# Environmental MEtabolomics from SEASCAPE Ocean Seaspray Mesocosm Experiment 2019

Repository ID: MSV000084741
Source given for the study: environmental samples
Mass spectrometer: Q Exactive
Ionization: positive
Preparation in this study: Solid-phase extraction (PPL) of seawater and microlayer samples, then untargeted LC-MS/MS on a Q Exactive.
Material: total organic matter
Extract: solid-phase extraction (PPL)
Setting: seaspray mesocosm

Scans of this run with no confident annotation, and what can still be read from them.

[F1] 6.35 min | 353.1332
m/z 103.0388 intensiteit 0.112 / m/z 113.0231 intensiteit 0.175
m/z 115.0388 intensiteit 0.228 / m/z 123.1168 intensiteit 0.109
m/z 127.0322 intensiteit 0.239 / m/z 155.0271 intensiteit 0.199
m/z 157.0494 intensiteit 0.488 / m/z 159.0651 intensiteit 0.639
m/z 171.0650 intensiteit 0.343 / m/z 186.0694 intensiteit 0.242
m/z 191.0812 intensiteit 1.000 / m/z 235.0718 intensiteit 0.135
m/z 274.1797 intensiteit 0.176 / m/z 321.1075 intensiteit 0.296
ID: Precursor loses CH4O to 321.1075, C6H10O5 to 191.0812. Fragments with one fitting formula: 171.0650 C8H11O4+, 159.0651 C7H11O4+, 157.0494 C7H9O4+, 123.1168 C9H15+, 115.0388 C5H7O3+, 113.0231 C5H5O3+, 103.0388 C4H7O3+. No confident formula. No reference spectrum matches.

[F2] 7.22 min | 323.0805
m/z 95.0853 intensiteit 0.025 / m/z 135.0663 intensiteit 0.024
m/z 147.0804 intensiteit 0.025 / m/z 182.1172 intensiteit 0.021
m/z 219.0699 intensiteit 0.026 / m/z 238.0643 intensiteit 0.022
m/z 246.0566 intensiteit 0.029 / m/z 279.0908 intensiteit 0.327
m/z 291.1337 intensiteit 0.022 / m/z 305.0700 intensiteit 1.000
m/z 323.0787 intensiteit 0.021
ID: Ion formula probably C13H15N4O4S+.
Fragment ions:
279.0908: C12H15N4O2S+ (loss of CO2)
305.0700: C13H13N4O3S+ (loss of H2O)
323.0787: C13H15N4O4S+ precursor

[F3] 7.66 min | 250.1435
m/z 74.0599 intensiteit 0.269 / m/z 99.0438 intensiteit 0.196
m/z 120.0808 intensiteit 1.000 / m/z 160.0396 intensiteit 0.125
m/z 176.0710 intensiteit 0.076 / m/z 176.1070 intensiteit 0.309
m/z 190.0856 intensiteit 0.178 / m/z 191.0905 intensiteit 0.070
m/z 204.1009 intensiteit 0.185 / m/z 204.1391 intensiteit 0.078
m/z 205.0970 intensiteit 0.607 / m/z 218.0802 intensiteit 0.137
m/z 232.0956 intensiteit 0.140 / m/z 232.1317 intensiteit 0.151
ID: Ion formula probably C14H20NO3+. Another ion of the same compound would help confirm this.
Fragment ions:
74.0599: C3H8NO+
99.0438: C5H7O2+
120.0808: C8H10N+
176.0710: C10H10NO2+ (loss of C4H10O)
176.1070: C11H14NO+ (loss of C3H6O2)
190.0856: C11H12NO2+ (loss of C3H8O)
204.1009: C12H14NO2+ (loss of C2H6O)

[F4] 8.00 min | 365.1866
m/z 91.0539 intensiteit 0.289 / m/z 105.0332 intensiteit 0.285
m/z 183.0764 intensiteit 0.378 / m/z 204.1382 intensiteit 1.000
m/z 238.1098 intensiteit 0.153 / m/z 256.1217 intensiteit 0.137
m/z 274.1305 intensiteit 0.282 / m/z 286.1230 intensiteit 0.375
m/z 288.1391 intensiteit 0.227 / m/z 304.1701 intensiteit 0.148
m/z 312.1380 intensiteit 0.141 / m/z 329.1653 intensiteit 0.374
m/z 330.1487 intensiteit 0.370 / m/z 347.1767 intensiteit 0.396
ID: Precursor loses H2O to 347.1767, H2O + NH3 to 330.1487, 2 H2O to 329.1653. Fragments with one fitting formula: 91.0539 C7H7+. Often a marker: 91.0539 (benzyl or tropylium); isomers are possible. No confident formula. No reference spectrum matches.

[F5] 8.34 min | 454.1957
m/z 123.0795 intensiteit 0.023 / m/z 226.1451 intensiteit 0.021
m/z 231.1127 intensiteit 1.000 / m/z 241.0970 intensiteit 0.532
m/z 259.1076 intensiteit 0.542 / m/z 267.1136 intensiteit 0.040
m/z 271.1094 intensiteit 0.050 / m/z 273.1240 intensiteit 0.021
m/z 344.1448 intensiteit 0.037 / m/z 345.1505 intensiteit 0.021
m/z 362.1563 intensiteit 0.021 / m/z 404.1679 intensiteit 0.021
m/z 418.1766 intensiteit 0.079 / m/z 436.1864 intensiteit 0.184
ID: Precursor loses H2O to 436.1864. No confident formula. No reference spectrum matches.

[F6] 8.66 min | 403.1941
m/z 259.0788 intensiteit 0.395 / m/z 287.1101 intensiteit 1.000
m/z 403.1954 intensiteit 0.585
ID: Candidate ion formulas, none certain: C23H31O4S+ (score 0.27, explains 74%). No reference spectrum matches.

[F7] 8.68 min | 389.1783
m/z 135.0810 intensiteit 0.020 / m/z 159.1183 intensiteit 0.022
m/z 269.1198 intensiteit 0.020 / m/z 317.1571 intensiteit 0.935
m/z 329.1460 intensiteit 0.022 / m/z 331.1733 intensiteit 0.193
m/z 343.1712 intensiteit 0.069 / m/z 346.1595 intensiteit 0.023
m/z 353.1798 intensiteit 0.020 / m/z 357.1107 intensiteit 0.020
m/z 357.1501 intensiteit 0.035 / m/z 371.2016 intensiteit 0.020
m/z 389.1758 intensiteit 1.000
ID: Ion C16H30NaO9+, likely [M+Na]+ of C16H30O9; structure open.
Fragment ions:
317.1571: C13H26NaO7+ (loss of C3H4O2)
331.1733: C14H28NaO7+ (loss of C2H2O2)
343.1712: C15H28NaO7+ (loss of CH2O2)
389.1758: C16H30NaO9+ precursor

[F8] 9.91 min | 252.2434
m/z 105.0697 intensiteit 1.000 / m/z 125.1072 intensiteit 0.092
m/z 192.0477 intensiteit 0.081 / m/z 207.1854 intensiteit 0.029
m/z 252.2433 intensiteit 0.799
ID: Candidate ion formulas, none certain: C15H30N3+ (score 0.76, explains 72%). Top candidate: [M+H]+ of C15H29N3. If C15H30N3+: fragment formulas: 125.1072 C7H13N2+, 105.0697 C8H9+. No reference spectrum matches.

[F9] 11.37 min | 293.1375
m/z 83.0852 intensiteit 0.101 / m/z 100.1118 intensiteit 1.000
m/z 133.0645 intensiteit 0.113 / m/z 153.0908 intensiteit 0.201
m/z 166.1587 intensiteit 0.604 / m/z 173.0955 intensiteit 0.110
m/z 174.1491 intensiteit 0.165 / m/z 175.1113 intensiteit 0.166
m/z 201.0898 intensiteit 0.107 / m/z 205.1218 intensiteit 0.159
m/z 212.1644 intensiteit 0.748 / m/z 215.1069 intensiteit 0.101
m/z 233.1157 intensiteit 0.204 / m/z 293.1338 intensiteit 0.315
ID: Precursor loses C2H4O2 to 233.1157. Fragments with one fitting formula: 174.1491 C9H20NO2+, 100.1118 C6H14N+, 83.0852 C6H11+. No confident formula. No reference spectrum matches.

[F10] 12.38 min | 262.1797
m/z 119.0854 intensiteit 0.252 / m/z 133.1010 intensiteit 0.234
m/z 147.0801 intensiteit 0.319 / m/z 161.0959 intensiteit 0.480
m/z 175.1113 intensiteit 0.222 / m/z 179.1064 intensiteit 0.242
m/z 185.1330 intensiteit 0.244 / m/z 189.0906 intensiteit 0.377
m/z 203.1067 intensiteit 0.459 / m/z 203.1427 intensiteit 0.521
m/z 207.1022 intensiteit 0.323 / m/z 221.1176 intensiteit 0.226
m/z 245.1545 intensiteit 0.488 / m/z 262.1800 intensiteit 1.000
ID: Ion formula probably C16H24NO2+.
Fragment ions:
119.0854: C9H11+
133.1010: C10H13+
147.0801: C10H11O+
161.0959: C11H13O+
175.1113: C12H15O+ (loss of C4H9NO)
179.1064: C11H15O2+ (loss of C5H9N)
185.1330: C14H17+ (loss of C2H7NO2)
189.0906: C12H13O2+ (loss of C4H11N)
203.1067: C13H15O2+ (loss of C3H9N)
203.1427: C14H19O+ (loss of C2H5NO)
262.1800: C16H24NO2+ precursor

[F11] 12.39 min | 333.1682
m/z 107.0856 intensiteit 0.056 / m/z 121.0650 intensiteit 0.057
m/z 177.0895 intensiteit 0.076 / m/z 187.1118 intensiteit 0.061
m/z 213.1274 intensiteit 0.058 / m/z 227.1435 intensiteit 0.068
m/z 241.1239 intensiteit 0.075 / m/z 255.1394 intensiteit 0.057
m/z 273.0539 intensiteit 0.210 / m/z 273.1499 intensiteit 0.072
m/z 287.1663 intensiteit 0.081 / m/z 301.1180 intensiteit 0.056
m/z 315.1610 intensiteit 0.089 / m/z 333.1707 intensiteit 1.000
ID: Ion formula probably C19H25O5+.
Fragment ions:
107.0856: C8H11+
121.0650: C8H9O+
187.1118: C13H15O+
213.1274: C15H17O+
227.1435: C16H19O+
333.1707: C19H25O5+ precursor

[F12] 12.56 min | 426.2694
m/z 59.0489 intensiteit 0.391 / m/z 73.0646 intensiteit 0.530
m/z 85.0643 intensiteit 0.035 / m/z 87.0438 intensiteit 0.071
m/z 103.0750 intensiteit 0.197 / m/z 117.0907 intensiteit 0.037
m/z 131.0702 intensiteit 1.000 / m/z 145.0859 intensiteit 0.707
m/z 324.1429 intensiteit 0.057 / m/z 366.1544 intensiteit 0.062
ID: Candidate ion formulas, none certain: C19H40NO9+ (score 0.87, explains 90%). Top candidate: [M+NH4]+ of C19H36O9. If C19H40NO9+: peaks explained: 145.0859 C7H13O3+, 131.0702 C6H11O3+, 103.0750 C5H11O2+, 87.0438 C4H7O2+, 73.0646 C4H9O+, 59.0489 C3H7O+. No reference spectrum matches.

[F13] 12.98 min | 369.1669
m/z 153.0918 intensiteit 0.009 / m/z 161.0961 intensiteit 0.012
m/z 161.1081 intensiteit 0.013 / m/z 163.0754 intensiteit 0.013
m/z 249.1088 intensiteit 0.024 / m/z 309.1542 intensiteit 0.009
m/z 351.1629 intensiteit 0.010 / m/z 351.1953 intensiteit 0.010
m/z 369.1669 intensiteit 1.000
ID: Ion formula probably C20H26NaO5+.
Fragment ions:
153.0918: C9H13O2+
161.0961: C11H13O+
163.0754: C10H11O2+
249.1088: C12H18NaO4+
369.1669: C20H26NaO5+ precursor

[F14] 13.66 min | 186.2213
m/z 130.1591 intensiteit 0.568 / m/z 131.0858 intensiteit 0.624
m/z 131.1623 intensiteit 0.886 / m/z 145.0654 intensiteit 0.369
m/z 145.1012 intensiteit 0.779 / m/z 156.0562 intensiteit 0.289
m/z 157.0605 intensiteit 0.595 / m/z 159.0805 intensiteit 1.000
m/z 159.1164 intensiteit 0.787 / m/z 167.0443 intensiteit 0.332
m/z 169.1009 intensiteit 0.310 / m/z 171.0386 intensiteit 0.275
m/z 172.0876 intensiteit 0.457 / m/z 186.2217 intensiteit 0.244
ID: Composition C12H28N+; not identified further. A better scan would help confirm this. Some main peaks are unassigned, so the spectrum may be mixed.

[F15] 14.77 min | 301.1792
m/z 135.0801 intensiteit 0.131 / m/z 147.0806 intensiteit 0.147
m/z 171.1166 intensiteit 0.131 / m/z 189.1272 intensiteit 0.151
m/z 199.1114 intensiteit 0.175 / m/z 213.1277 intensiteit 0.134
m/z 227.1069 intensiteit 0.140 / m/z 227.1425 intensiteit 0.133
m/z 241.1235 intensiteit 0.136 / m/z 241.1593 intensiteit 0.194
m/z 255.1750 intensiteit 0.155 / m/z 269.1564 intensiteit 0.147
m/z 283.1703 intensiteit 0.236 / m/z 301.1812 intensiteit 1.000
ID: Composition C19H25O3+; not identified further.
Fragment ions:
135.0801: C9H11O+
147.0806: C10H11O+
171.1166: C13H15+
189.1272: C13H17O+
199.1114: C14H15O+
213.1277: C15H17O+ (loss of C4H8O2)
227.1069: C15H15O2+ (loss of C4H10O)
227.1425: C16H19O+ (loss of C3H6O2)
241.1593: C17H21O+ (loss of C2H4O2)
255.1750: C18H23O+ (loss of CH2O2)
301.1812: C19H25O3+ precursor
Ranked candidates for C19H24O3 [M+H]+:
adrenosterone, CC12CC(=O)C3C(CCC4=CC(=O)CCC43C)C1CCC2=O (0.10)
CC(C=CC1=C(C)C(=O)CC1(C)C)=CC=CC(C)=CC(=O)O (in silico) (0.04)
other (0.86)

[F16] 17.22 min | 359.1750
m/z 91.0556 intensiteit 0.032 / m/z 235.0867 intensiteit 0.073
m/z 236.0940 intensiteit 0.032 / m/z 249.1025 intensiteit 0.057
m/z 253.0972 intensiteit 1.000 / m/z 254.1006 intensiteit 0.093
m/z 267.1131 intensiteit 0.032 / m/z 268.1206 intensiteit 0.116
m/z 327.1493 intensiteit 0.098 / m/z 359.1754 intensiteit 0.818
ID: Ion C23H23N2O2+, likely [M+H]+ of C23H22N2O2; structure open.
Fragment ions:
235.0867: C15H11N2O+
249.1025: C16H13N2O+
253.0972: C15H13N2O2+
268.1206: C16H16N2O2+•
327.1493: C22H19N2O+ (loss of CH4O)
359.1754: C23H23N2O2+ precursor

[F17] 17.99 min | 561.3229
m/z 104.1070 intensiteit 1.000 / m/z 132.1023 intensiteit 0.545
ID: Ion formula probably C26H50NaO11+. Another ion of the same compound would help confirm this.

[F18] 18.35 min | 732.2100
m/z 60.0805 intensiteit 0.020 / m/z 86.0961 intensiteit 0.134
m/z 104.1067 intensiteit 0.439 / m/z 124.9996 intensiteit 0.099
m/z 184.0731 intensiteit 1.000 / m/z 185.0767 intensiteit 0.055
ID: Fragments with one fitting formula: 104.1067 C5H14NO+, 86.0961 C5H12N+. Often a marker: 104.1067 (choline); isomers are possible. No confident formula. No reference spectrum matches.

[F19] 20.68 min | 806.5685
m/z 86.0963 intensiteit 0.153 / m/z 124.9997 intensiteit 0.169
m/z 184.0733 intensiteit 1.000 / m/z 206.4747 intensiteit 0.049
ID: Lipid PC 38:6 (C46H80NO8P, [M+H]+); chains and positions are not fixed.
Fragment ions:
86.0963: C5H12N+
124.9997: C2H6O4P+
184.0733: C5H15NO4P+

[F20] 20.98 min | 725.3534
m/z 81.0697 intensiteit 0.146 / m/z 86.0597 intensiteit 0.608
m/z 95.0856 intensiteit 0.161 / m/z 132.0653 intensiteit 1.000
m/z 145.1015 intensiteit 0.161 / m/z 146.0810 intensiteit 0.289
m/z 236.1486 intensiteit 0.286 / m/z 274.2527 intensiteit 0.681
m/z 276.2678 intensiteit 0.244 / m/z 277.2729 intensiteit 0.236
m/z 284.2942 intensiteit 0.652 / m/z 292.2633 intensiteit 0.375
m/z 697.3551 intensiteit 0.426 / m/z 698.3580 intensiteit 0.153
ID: Fragments with one fitting formula: 146.0810 C6H12NO3+, 145.1015 C11H13+, 132.0653 C5H10NO3+, 95.0856 C7H11+, 86.0597 C4H8NO+, 81.0697 C6H9+. No confident formula. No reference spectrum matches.

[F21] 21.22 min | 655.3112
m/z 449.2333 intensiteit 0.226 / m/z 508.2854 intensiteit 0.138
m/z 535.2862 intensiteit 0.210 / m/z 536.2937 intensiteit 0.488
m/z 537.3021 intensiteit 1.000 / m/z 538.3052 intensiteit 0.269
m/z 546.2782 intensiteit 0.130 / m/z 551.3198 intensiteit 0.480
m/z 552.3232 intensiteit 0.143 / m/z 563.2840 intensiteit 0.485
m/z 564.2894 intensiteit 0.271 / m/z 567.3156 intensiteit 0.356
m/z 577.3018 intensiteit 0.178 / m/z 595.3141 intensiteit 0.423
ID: Composition C37H43N4O7+; not identified further. A better scan would help confirm this.

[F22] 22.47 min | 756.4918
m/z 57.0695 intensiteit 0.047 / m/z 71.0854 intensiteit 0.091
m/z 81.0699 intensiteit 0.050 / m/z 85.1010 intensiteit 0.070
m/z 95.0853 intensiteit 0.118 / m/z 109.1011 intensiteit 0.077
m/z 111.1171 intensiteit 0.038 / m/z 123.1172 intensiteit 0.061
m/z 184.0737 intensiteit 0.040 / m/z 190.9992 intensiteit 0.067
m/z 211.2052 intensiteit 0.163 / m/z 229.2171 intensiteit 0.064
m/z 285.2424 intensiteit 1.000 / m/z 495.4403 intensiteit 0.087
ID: Likely the lipid SQDG 28:0 (C37H70O12S, [M+NH4]+).
Fragment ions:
57.0695: C4H9+
71.0854: C5H11+
81.0699: C6H9+
85.1010: C6H13+
95.0853: C7H11+
109.1011: C8H13+
123.1172: C9H15+
211.2052: C14H27O+
285.2424: C17H33O3+
495.4403: C31H59O4+

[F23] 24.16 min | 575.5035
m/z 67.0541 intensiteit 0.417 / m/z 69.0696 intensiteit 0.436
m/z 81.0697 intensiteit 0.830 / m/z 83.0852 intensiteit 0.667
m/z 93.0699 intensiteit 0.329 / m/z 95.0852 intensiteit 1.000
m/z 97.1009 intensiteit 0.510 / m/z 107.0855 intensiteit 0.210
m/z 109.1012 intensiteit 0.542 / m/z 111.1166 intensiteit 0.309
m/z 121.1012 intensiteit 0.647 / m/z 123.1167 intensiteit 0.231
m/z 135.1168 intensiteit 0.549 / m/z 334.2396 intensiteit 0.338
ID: Ion C37H67O4+, likely [M+H-H2O]+ of C37H68O5; structure open.
Fragment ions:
67.0541: C5H7+
69.0696: C5H9+
81.0697: C6H9+
83.0852: C6H11+
93.0699: C7H9+
95.0852: C7H11+
97.1009: C7H13+
107.0855: C8H11+
109.1012: C8H13+
111.1166: C8H15+
121.1012: C9H13+
123.1167: C9H15+
135.1168: C10H15+

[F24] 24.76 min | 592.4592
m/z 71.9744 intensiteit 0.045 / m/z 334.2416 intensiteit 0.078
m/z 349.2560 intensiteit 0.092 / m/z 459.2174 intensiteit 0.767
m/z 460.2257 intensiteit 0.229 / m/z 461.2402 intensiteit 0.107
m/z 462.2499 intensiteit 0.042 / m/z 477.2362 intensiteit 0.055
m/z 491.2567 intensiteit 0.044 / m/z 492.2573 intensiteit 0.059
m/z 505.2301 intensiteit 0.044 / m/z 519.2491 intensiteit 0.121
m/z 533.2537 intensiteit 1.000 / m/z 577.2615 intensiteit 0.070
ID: Ion formula probably C32H66NO6S+. A better scan would help confirm this. Some main peaks are unassigned, so the spectrum may be mixed.

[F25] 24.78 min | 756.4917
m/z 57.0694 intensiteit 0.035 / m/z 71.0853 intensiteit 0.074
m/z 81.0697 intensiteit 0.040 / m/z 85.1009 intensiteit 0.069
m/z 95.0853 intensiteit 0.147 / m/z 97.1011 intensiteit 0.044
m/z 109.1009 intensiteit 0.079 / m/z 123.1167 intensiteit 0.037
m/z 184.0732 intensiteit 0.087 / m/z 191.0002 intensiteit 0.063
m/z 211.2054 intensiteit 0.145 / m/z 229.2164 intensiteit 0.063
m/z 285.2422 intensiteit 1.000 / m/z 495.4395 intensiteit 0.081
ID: Likely the lipid SQDG 28:0 (C37H70O12S, [M+NH4]+).
Fragment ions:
71.0853: C5H11+
81.0697: C6H9+
85.1009: C6H13+
95.0853: C7H11+
97.1011: C7H13+
109.1009: C8H13+
191.0002: C6H7O5S+
211.2054: C14H27O+
229.2164: C14H29O2+
285.2422: C17H33O3+
495.4395: C31H59O4+
